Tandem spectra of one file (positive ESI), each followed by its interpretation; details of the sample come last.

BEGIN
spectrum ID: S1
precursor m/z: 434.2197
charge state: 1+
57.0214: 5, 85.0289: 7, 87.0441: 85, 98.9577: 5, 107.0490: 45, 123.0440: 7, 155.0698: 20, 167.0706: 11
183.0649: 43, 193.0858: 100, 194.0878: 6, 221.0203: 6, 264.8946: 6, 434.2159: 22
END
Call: Low-mass fragments fit 167.0706 C9H11O3+, 155.0698 C8H11O3+, 123.0440 C7H7O2+, 107.0490 C7H7O+, 87.0441 C4H7O2+, 85.0289 C4H5O2+. No confident formula. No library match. RT = 2.7 min

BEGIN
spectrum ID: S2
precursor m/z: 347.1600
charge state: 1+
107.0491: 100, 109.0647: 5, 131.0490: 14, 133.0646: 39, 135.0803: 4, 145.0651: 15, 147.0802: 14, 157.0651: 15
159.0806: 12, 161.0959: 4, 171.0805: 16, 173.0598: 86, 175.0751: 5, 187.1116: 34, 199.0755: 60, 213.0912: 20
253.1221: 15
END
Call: Tentative composition C18H23N2O5+. Estimated probability 0.57. RT = 3.3 min.
Annotated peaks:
  253.1221 C17H17O2+
  213.0912 C14H13O2+
  199.0755 C13H11O2+
  187.1116 C13H15O+
  175.0751 C11H11O2+
  173.0598 C11H9O2+
  171.0805 C12H11O+
  161.0959 C11H13O+
  159.0806 C11H11O+
  157.0651 C11H9O+
  147.0802 C10H11O+
  145.0651 C10H9O+
  135.0803 C9H11O+
  133.0646 C9H9O+
  131.0490 C9H7O+
  109.0647 C7H9O+
  107.0491 C7H7O+

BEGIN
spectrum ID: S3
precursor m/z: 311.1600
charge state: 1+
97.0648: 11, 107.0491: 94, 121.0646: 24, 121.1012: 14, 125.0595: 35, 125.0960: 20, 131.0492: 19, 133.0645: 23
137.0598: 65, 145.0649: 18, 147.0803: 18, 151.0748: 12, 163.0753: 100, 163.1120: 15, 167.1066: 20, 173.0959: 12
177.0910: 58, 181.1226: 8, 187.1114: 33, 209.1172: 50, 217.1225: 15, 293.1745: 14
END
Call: Low-mass fragments fit 163.1120 C11H15O+, 137.0598 C8H9O2+, 125.0960 C8H13O+, 125.0595 C7H9O2+, 121.1012 C9H13+, 121.0646 C8H9O+, 107.0491 C7H7O+, 97.0648 C6H9O+. Ranked ion formulas (unconfirmed): C15H23N2O5+ (97% of fragment height). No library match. RT = 3.4 min

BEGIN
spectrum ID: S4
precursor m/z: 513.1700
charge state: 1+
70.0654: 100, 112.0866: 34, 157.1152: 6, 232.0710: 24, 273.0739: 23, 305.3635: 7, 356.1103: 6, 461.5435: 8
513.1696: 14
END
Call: Low-mass fragments fit 112.0866 C5H10N3+, 70.0654 C4H8N+. Commonly read as 70.0654 (proline immonium), though other structures fit. No confident formula. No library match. RT = 3.9 min

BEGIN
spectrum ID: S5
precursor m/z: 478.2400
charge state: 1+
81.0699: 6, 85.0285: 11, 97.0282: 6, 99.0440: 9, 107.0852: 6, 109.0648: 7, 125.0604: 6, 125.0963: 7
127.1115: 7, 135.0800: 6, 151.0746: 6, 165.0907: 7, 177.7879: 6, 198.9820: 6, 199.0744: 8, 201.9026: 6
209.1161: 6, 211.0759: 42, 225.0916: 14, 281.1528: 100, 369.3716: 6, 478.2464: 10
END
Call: Low-mass fragments fit 135.0800 C9H11O+, 127.1115 C8H15O+, 125.0963 C8H13O+, 109.0648 C7H9O+, 107.0852 C8H11+, 99.0440 C5H7O2+, 97.0282 C5H5O2+, 85.0285 C4H5O2+, 81.0699 C6H9+. No confident formula. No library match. RT = 4.0 min

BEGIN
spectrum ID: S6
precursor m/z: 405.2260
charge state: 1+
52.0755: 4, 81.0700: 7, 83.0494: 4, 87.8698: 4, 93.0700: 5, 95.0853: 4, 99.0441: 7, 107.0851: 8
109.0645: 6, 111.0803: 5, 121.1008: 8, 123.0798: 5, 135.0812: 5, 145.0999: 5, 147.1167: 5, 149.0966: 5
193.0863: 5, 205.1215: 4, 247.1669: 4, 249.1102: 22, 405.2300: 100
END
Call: Low-mass fragments fit 149.0966 C10H13O+, 147.1167 C11H15+, 121.1008 C9H13+, 111.0803 C7H11O+, 109.0645 C7H9O+, 107.0851 C8H11+, 99.0441 C5H7O2+, 95.0853 C7H11+, 93.0700 C7H9+, 83.0494 C5H7O+, 81.0700 C6H9+. No confident formula. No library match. RT = 4.1 min

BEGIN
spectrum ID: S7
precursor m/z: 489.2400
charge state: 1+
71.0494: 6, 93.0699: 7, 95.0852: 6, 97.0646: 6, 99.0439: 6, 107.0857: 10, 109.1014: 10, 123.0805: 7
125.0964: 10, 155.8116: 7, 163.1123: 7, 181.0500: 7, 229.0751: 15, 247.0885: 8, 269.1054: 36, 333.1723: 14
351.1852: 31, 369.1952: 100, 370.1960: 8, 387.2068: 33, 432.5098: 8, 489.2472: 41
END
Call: Low-mass fragments fit 125.0964 C8H13O+, 123.0805 C8H11O+, 109.1014 C8H13+, 107.0857 C8H11+, 99.0439 C5H7O2+, 97.0646 C6H9O+, 95.0852 C7H11+, 93.0699 C7H9+, 71.0494 C4H7O+. No confident formula. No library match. RT = 4.2 min

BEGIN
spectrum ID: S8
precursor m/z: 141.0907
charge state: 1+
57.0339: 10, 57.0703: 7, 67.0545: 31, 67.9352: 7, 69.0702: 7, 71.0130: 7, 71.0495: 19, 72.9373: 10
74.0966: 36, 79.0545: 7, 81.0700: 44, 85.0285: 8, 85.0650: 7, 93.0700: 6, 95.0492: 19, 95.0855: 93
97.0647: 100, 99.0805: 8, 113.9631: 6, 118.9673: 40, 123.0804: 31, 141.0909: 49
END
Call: Likely formula C8H12O2 ([M+H]+, ion C8H13O2+). Estimated probability 0.72. RT = 4.6 min.
Annotated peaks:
  141.0909 precursor
  123.0804 C8H11O+
  99.0805 C6H11O+
  97.0647 C6H9O+
  95.0855 C7H11+
  95.0492 C6H7O+
  93.0700 C7H9+
  85.0650 C5H9O+
  85.0285 C4H5O2+
  81.0700 C6H9+
  79.0545 C6H7+
  71.0495 C4H7O+
  71.0130 C3H3O2+
  69.0702 C5H9+
  67.0545 C5H7+
  57.0703 C4H9+
  57.0339 C3H5O+

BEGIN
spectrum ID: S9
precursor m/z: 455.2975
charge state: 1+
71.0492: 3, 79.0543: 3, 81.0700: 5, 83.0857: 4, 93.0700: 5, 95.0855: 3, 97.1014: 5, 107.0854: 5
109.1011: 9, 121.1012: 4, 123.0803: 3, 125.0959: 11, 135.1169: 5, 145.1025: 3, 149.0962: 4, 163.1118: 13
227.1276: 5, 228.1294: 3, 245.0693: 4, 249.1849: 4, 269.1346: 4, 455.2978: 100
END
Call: Low-mass fragments fit 163.1118 C11H15O+, 149.0962 C10H13O+, 135.1169 C10H15+, 125.0959 C8H13O+, 123.0803 C8H11O+, 121.1012 C9H13+, 109.1011 C8H13+, 107.0854 C8H11+, 97.1014 C7H13+, 95.0855 C7H11+, 93.0700 C7H9+, 83.0857 C6H11+, 81.0700 C6H9+, 79.0543 C6H7+, 71.0492 C4H7O+. No confident formula. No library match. RT = 5.0 min

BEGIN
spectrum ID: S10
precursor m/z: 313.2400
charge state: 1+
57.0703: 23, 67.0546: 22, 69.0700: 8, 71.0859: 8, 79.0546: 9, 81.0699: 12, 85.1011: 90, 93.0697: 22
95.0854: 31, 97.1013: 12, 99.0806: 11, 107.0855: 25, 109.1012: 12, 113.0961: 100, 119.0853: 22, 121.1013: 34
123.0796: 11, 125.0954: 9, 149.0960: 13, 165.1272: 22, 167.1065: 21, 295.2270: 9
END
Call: Low-mass fragments fit 121.1013 C9H13+, 113.0961 C7H13O+, 109.1012 C8H13+, 107.0855 C8H11+, 99.0806 C6H11O+, 97.1013 C7H13+, 95.0854 C7H11+, 93.0697 C7H9+, 85.1011 C6H13+, 81.0699 C6H9+, 79.0546 C6H7+, 71.0859 C5H11+, 69.0700 C5H9+, 67.0546 C5H7+, 57.0703 C4H9+. No confident formula. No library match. RT = 5.0 min

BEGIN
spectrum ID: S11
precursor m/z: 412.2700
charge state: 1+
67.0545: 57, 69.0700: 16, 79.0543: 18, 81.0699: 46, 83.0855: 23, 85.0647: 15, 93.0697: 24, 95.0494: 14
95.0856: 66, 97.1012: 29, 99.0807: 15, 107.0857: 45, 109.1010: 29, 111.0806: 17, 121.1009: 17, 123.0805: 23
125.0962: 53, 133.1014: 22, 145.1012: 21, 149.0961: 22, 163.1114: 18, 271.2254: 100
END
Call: Low-mass fragments fit 163.1114 C11H15O+, 149.0961 C10H13O+, 145.1012 C11H13+, 133.1014 C10H13+, 125.0962 C8H13O+, 123.0805 C8H11O+, 121.1009 C9H13+, 111.0806 C7H11O+, 109.1010 C8H13+, 107.0857 C8H11+, 99.0807 C6H11O+, 97.1012 C7H13+, 95.0856 C7H11+, 95.0494 C6H7O+, 93.0697 C7H9+, 85.0647 C5H9O+, 83.0855 C6H11+, 81.0699 C6H9+, 79.0543 C6H7+, 69.0700 C5H9+, 67.0545 C5H7+. No confident formula. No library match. RT = 5.3 min

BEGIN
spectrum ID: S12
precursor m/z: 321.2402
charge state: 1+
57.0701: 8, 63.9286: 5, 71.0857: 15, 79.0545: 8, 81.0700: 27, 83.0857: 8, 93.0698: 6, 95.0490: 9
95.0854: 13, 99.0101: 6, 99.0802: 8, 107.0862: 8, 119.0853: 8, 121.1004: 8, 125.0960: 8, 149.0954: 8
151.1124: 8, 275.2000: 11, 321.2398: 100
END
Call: Low-mass fragments fit 125.0960 C8H13O+, 119.0853 C9H11+, 99.0802 C6H11O+, 95.0854 C7H11+, 95.0490 C6H7O+, 93.0698 C7H9+, 83.0857 C6H11+, 81.0700 C6H9+, 79.0545 C6H7+, 71.0857 C5H11+, 57.0701 C4H9+. No confident formula. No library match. RT = 7.0 min

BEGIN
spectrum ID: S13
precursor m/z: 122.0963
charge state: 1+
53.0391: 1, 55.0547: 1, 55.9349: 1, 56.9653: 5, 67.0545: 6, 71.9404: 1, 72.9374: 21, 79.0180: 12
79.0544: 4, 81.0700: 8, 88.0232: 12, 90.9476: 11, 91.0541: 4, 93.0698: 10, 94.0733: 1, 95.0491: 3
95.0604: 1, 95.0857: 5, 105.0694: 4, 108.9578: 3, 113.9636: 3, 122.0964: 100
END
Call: Tentative composition C8H12N+. RT = 7.3 min

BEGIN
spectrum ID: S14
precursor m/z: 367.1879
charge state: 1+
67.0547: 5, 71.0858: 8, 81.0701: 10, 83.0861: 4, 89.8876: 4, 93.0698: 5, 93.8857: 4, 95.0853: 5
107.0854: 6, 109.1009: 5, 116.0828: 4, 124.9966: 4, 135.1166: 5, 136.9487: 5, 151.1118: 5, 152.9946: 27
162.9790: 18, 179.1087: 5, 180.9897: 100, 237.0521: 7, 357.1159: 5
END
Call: Likely formula C16H31O7P ([M+H]+, ion C16H32O7P+). Estimated probability 0.88. RT = 7.3 min.
Annotated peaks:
  237.0521 C8H14O6P+
  180.9897 C4H6O6P+
  162.9790 C4H4O5P+
  152.9946 C3H6O5P+
  151.1118 C10H15O+
  135.1166 C10H15+
  109.1009 C8H13+
  107.0854 C8H11+
  95.0853 C7H11+
  93.0698 C7H9+
  83.0861 C6H11+
  81.0701 C6H9+
  71.0858 C5H11+
  67.0547 C5H7+

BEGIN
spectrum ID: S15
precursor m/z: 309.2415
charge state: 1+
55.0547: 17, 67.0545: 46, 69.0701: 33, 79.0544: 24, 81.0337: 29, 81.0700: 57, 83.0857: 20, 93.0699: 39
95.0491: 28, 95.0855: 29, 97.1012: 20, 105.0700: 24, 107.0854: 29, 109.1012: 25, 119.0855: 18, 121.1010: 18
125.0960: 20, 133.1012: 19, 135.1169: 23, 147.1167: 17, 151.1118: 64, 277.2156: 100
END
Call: A weak lead: FA 18:3;O methyl ester, C19H32O3, [M+H]+. Estimated probability 0.63. RT = 7.5 min.
Annotated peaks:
  277.2156 C18H29O2+
  151.1118 C10H15O+
  147.1167 C11H15+
  135.1169 C10H15+
  133.1012 C10H13+
  125.0960 C8H13O+
  121.1010 C9H13+
  119.0855 C9H11+
  109.1012 C8H13+
  107.0854 C8H11+
  105.0700 C8H9+
  97.1012 C7H13+
  95.0855 C7H11+
  95.0491 C6H7O+
  93.0699 C7H9+
  83.0857 C6H11+
  81.0700 C6H9+
  81.0337 C5H5O+
  79.0544 C6H7+
  69.0701 C5H9+
  67.0545 C5H7+
  55.0547 C4H7+

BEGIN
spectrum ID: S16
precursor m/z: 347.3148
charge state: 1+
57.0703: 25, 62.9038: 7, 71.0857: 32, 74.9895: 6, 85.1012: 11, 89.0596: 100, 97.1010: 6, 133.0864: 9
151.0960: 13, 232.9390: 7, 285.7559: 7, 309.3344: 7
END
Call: [M+H]+ of C20H42O4; a weak lead is 2-[2-(2-tetradecoxyethoxy)ethoxy]ethanol, CCCCCCCCCCCCCCOCCOCCOCCO or something close to it. Class: Organooxygen compounds. Estimated probability 0.52. RT = 8.0 min.
Possible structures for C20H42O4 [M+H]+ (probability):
  2-[2-(2-tetradecoxyethoxy)ethoxy]ethanol, CCCCCCCCCCCCCCOCCOCCOCCO: 41%
  something else: 59%
Annotated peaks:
  151.0960 C6H15O4+
  97.1010 C7H13+
  85.1012 C6H13+
  71.0857 C5H11+
  57.0703 C4H9+

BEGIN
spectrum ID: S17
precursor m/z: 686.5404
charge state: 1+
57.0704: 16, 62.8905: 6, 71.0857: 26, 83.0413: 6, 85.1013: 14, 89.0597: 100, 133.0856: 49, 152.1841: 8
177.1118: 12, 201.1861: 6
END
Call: [M+NH4]+ of C35H72O11; a weak lead is CCCCCCCCCCCCCCCOCCOCCOCCOCCOCCOCCOCCOCCOCCOCCO or something close to it. Estimated probability 0.52. RT = 8.1 min.
Possible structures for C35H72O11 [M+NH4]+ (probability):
  CCCCCCCCCCCCCCCOCCOCCOCCOCCOCCOCCOCCOCCOCCOCCO: 40%
  something else: 60%
Annotated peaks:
  177.1118 C8H17O4+
  133.0856 C6H13O3+
  89.0597 C4H9O2+
  85.1013 C6H13+
  71.0857 C5H11+
  57.0704 C4H9+

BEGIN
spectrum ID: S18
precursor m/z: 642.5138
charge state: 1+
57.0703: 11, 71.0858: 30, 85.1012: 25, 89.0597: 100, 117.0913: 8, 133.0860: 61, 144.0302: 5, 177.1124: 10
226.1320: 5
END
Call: [M+NH4]+ of C33H68O10; a weak lead is CCCCCCCCCCCCCCCOCCOCCOCCOCCOCCOCCOCCOCCOCCO or something close to it. Class: Organooxygen compounds. Estimated probability 0.59. RT = 8.1 min.
Possible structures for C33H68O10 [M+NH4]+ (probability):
  CCCCCCCCCCCCCCCOCCOCCOCCOCCOCCOCCOCCOCCOCCO: 59%
  something else: 41%
Annotated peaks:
  177.1124 C8H17O4+
  133.0860 C6H13O3+
  117.0913 C6H13O2+
  89.0597 C4H9O2+
  85.1012 C6H13+
  71.0858 C5H11+
  57.0703 C4H9+

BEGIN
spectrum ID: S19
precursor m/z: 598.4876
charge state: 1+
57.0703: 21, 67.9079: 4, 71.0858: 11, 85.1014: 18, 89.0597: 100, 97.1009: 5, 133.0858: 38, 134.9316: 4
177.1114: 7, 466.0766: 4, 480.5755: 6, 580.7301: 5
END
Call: [M+NH4]+ of C31H64O9; a weak lead is CCCCCCCCCCCCCCCOCCOCCOCCOCCOCCOCCOCCOCCO or something close to it. Estimated probability 0.62. RT = 8.2 min.
Possible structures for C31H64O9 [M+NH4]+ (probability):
  CCCCCCCCCCCCCCCOCCOCCOCCOCCOCCOCCOCCOCCO: 62%
  something else: 38%
Annotated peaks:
  97.1009 C7H13+
  85.1014 C6H13+
  71.0858 C5H11+
  57.0703 C4H9+

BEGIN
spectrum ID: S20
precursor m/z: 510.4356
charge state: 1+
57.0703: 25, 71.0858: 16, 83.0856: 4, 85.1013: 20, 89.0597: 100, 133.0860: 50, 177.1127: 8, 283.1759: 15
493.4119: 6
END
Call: [M+NH4]+ of C27H56O7; a weak lead is CCCCCCCCCCCCCCCOCCOCCOCCOCCOCCOCCO or something close to it. Estimated probability 0.65. RT = 8.2 min.
Possible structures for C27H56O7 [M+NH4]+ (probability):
  CCCCCCCCCCCCCCCOCCOCCOCCOCCOCCOCCO: 65%
  something else: 35%
Annotated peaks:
  283.1759 C12H27O7+
  85.1013 C6H13+
  83.0856 C6H11+
  71.0858 C5H11+
  57.0703 C4H9+

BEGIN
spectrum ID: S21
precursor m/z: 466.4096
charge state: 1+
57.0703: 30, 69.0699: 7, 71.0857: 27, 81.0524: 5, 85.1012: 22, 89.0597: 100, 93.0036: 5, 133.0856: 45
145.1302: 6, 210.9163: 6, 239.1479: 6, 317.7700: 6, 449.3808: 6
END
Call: [M+NH4]+ of C25H52O6; a weak lead is CCCCCCCCCCCCCCCOCCOCCOCCOCCOCCO or something close to it. Class: Organooxygen compounds. Estimated probability 0.56. RT = 8.2 min.
Possible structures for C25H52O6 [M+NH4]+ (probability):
  CCCCCCCCCCCCCCCOCCOCCOCCOCCOCCO: 56%
  something else: 44%
Annotated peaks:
  239.1479 C10H23O6+
  85.1012 C6H13+
  71.0857 C5H11+
  69.0699 C5H9+
  57.0703 C4H9+

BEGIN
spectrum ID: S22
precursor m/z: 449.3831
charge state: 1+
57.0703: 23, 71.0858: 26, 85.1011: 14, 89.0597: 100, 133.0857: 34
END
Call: [M+H]+ of C25H52O6; a weak lead is CCCCCCCCCCCCCCCOCCOCCOCCOCCOCCO or something close to it. Estimated probability 0.62. RT = 8.3 min.
Possible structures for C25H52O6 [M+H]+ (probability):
  CCCCCCCCCCCCCCCOCCOCCOCCOCCOCCO: 62%
  something else: 38%
Annotated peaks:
  85.1011 C6H13+
  71.0858 C5H11+
  57.0703 C4H9+

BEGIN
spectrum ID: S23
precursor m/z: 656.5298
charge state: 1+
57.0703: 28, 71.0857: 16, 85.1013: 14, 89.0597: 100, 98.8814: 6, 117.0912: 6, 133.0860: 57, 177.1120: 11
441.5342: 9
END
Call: [M+NH4]+ of C34H70O10; a weak lead is CCCCCCCCCCCCCCCCOCCOCCOCCOCCOCCOCCOCCOCCOCCO or something close to it. Estimated probability 0.70. RT = 8.5 min.
Possible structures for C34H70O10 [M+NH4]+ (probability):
  CCCCCCCCCCCCCCCCOCCOCCOCCOCCOCCOCCOCCOCCOCCO: 70%
  something else: 30%
Annotated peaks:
  117.0912 C6H13O2+
  85.1013 C6H13+
  71.0857 C5H11+
  57.0703 C4H9+

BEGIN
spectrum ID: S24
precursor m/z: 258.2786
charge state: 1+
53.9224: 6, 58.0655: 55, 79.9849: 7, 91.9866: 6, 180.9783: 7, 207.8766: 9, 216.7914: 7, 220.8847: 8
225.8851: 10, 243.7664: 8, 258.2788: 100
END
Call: Tentative composition C16H36NO+. RT = 11.9 min

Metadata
Source: Homo sapiens
Mass spectrometer: Q Exactive
Method: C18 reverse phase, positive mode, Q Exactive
Treatment: baseline (normal sleep)
Material: stool
Extract: ethanol-water (9:1)
Time: visit 1
Title: ONR Primary - Stool
